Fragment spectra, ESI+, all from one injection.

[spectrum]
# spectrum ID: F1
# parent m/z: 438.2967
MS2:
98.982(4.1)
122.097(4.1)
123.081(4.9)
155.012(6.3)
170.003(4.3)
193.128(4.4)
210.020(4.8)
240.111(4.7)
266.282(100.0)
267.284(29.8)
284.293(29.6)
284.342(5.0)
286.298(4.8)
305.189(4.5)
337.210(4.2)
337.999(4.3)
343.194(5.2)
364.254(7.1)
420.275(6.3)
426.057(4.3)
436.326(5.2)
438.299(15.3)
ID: Likely the lipid LPE O-16:1 (C21H44NO6P, [M+H]+). Retention 6.1 min.
Assigned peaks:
  438.299 precursor
  284.293 C18H38NO+
  266.282 C18H36N+
  123.081 C8H11O+
  122.097 C8H12N+

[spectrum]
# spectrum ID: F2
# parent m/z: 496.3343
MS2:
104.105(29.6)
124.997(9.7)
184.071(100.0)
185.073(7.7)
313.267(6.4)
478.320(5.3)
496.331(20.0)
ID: Ion formula C24H51NO7P+; adduct and structure open. A better scan would help confirm this. Retention 5.9 min.

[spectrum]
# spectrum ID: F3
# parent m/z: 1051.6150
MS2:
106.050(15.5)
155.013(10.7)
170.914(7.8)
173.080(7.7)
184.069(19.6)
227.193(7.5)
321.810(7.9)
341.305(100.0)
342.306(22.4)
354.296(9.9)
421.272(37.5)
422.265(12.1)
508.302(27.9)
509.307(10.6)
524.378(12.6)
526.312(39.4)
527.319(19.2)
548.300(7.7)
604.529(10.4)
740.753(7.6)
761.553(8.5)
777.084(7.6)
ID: Ion formula C48H97N2O18P2+; adduct and structure open. A better scan would help confirm this. Retention 6.6 min.
Assigned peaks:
  354.296 C21H40NO3+
  173.080 C8H13O4+
  106.050 C3H8NO3+

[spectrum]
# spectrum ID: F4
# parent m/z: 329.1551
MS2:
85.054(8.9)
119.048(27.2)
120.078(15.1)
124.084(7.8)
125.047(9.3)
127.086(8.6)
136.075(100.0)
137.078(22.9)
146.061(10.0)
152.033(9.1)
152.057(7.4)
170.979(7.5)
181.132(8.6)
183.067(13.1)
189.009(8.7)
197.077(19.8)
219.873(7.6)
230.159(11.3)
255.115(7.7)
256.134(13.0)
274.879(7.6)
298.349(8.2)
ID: Ion formula probably C15H25N2O4S+. A better scan would help confirm this. Retention 2.5 min.
Assigned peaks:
  256.134 C13H22NO2S+ loss of C2H3NO2
  255.115 C12H19N2O2S+ loss of C3H6O2
  183.067 C6H15O4S+
  181.132 C10H17N2O+
  152.033 C7H6NO3+
  136.075 C8H10NO+
  127.086 C6H11N2O+
  119.048 C8H7O+

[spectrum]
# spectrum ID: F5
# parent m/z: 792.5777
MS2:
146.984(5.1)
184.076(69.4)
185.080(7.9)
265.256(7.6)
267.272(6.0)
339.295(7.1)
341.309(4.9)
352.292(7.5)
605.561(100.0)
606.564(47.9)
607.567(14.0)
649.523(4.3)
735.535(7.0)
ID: Likely the lipid PC 34:1;O2 (C42H82NO10P, [M+H]+). A better scan would help confirm this. Retention 11.9 min.
Assigned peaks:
  605.561 C36H78O4P+
  146.984 C4H4O4P+

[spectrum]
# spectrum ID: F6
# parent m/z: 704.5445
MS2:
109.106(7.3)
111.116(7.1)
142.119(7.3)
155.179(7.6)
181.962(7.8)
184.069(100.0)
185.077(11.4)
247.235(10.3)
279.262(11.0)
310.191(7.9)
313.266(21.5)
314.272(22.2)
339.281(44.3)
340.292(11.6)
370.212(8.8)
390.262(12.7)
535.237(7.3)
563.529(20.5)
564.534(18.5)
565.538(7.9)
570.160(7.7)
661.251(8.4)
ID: Precursor loses C2H8NO4P to 563.529. Fragments with one fitting formula: 155.179 C11H23+, 111.116 C8H15+. No confident formula. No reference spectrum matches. Retention 9.9 min.

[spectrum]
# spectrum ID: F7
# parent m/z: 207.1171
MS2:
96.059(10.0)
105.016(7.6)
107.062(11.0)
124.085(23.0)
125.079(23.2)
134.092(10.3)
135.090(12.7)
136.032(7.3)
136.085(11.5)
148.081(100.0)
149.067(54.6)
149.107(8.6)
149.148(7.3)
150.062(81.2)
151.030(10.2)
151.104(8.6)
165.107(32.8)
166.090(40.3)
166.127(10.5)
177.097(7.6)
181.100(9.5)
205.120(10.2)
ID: Precursor loses C2H2O to 165.107. No confident formula. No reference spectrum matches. Retention 16.2 min.

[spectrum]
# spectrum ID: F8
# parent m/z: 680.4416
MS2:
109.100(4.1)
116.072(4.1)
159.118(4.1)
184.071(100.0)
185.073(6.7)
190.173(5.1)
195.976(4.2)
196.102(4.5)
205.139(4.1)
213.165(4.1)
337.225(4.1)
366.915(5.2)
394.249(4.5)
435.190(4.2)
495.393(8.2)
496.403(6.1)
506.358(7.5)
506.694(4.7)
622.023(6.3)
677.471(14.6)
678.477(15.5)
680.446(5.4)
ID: Ion formula probably C34H67NO10P+. A better scan would help confirm this. Retention 7.9 min.

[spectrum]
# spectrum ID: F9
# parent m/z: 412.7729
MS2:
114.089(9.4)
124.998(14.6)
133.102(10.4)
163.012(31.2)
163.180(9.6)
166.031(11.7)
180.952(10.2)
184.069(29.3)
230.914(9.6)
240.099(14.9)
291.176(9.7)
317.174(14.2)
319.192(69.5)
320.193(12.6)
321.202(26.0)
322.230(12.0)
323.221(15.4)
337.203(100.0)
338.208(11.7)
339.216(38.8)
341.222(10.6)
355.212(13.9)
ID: Fragments with one fitting formula: 133.102 C10H13+. No confident formula. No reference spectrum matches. Retention 8.2 min.

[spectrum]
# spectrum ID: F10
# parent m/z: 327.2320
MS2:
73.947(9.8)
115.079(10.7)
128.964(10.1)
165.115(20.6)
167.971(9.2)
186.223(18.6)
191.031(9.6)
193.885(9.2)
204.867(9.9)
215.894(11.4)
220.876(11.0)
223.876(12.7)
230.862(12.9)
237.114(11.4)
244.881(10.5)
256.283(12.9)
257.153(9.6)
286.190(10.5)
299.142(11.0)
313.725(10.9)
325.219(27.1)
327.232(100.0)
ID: Ion formula probably C22H31O2+. A better scan would help confirm this. Retention 13.6 min.

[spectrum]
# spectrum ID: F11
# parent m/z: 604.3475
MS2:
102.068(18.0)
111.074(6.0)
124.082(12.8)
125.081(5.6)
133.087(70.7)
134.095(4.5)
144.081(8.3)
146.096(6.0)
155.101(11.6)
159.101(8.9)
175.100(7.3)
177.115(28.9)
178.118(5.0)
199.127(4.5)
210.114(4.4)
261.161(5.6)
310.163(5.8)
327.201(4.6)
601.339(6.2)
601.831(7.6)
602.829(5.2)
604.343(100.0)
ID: Fragments with one fitting formula: 146.096 C10H12N+, 144.081 C10H10N+. No confident formula. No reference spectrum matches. Retention 2.9 min.

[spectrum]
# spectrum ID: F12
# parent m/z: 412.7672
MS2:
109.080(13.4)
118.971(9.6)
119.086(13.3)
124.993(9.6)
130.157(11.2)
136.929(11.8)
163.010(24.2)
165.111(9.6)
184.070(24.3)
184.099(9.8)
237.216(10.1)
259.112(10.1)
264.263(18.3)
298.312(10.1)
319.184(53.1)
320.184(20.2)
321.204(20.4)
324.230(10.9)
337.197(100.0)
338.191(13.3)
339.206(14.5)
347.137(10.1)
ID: Fragments with one fitting formula: 119.086 C9H11+. No confident formula. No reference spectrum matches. Retention 9.9 min.

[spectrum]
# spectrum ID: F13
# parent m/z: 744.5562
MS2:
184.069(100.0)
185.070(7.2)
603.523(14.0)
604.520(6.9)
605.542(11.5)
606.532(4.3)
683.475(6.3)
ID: Ion formula C41H79NO8P+; adduct and structure open. Retention 10.4 min.

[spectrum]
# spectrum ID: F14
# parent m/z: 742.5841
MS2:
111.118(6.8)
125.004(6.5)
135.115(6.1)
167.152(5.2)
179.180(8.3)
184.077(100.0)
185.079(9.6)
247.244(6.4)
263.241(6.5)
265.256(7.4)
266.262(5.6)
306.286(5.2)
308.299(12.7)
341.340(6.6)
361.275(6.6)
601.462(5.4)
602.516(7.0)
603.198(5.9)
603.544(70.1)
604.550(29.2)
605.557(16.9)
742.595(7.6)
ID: Ion C41H81N3O6P+, likely [M+NH4]+ of C41H77N2O6P; structure open. Retention 12.8 min.
Assigned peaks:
  601.462 C34H66O6P+
  341.340 C22H45O2+
  135.115 C10H15+

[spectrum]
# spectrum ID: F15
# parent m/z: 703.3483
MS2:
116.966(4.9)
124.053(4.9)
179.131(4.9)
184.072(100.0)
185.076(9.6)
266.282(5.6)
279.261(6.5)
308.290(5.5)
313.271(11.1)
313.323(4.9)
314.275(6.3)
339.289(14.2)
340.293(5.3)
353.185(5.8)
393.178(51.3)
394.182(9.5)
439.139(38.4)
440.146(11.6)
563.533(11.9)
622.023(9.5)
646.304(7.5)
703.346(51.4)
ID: Ranked ion formulas (unconfirmed): C40H46F3N4O4+ (score 0.53, explains 88%). Top candidate: [M+H]+ of C40H45F3N4O4. If C40H46F3N4O4+: assigned ions: 279.261 C15H33F2N2+, 266.282 C18H36N+. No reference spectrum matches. Retention 10.5 min.

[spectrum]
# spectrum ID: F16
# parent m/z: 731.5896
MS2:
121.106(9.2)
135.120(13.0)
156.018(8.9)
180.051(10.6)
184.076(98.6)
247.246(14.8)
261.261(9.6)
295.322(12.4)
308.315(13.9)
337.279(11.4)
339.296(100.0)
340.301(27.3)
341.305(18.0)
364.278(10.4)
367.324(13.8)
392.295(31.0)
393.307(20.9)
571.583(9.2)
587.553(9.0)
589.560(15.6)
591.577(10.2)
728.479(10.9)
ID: No confident formula. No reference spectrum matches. Retention 12.7 min.

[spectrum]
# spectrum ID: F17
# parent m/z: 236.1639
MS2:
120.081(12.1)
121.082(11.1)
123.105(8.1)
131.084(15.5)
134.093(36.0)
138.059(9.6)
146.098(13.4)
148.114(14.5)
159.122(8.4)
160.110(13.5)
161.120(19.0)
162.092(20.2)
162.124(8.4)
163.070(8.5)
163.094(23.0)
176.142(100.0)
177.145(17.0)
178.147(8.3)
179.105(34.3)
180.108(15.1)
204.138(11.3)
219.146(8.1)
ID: Ion C14H22NO2+, likely [M+H]+ of C14H21NO2; structure open. Retention 6.5 min.
Assigned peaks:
  204.138 C13H18NO+ loss of CH4O
  179.105 C11H15O2+ loss of C3H7N
  176.142 C12H18N+ loss of C2H4O2
  160.110 C11H14N+ loss of C3H8O2
  131.084 C10H11+
  120.081 C8H10N+

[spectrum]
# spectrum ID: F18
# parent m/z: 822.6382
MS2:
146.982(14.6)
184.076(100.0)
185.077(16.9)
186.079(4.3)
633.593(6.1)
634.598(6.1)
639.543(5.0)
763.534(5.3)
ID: Tentatively the lipid PC O-40:5 (C48H88NO7P, [M+H]+). A better scan would help confirm this. Retention 12.0 min.
Assigned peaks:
  146.982 C4H4O4P+

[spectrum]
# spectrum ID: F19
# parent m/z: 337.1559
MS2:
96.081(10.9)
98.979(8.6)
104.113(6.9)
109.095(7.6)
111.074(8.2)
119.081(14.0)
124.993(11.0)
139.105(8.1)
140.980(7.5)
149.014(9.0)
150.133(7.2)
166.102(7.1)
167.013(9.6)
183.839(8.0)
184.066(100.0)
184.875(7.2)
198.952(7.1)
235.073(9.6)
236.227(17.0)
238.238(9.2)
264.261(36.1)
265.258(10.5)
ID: Fragments with one fitting formula: 96.081 C6H10N+. No confident formula. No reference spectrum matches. Retention 9.8 min.

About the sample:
Source: Homo sapiens
Acquired on: maXis
Study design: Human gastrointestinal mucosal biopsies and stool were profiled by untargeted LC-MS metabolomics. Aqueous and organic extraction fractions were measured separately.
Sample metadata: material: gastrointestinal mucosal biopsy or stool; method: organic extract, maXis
Dataset: Human dataset
